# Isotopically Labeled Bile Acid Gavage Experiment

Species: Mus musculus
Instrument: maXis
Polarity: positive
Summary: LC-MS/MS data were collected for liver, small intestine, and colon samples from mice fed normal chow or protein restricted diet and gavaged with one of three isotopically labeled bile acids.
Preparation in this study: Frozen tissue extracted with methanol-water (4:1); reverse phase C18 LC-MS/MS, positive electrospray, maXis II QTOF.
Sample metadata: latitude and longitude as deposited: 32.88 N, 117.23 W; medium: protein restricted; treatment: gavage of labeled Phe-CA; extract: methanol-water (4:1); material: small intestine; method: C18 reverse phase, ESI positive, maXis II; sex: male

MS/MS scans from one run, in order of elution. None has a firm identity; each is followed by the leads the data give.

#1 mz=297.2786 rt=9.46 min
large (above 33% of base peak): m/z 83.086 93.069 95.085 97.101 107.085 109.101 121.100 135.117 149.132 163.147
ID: C19H37O2+; most likely C19H36O2 as [M+H]+. No structure assigned. Class: Fatty Acyls.
Annotated peaks: 83.086 = C6H11+; 93.069 = C7H9+; 95.085 = C7H11+; 97.101 = C7H13+; 107.085 = C8H11+; 109.101 = C8H13+; 121.100 = C9H13+; 135.117 = C10H15+; 149.132 = C11H17+; 163.147 = C12H19+

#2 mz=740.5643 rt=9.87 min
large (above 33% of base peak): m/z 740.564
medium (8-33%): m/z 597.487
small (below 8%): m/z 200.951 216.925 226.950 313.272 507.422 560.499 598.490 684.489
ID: Mass differences fit C6H12O6 to 560.499.

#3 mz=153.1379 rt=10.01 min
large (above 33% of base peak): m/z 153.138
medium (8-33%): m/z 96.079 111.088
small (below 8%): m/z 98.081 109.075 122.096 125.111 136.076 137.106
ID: Best ion formula, uncertain: C9H17N2+. This scan alone may not settle the call.

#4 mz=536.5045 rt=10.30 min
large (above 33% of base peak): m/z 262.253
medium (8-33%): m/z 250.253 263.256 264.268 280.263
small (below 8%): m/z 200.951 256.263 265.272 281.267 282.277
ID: Tentatively the lipid Cer 34:2;O2 (C34H65NO3, [M+H]+).
Annotated peaks: 250.253 = C17H32N+; 262.253 = C18H32N+; 264.268 = C18H34N+; 280.263 = C18H34NO+

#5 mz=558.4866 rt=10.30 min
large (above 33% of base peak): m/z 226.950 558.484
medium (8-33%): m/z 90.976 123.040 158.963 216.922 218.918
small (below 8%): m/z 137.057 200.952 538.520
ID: Best ion formula, uncertain: C34H65NNaO3+. This ion alone may not settle the call.

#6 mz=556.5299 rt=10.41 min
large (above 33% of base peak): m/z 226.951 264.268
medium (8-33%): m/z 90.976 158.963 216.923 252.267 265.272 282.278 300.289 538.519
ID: Tentatively the lipid Cer 34:0;O3 (C34H69NO4, [M+H]+).
Annotated peaks: 252.267 = C17H34N+; 264.268 = C18H34N+; 282.278 = C18H36NO+; 300.289 = C18H38NO2+; 538.519 = C34H68NO3+ loss of H2O

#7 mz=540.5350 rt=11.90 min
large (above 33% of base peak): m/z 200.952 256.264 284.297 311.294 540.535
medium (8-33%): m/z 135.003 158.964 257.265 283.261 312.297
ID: Best ion formula, uncertain: C34H70NO3+. The call may need more than this one scan.
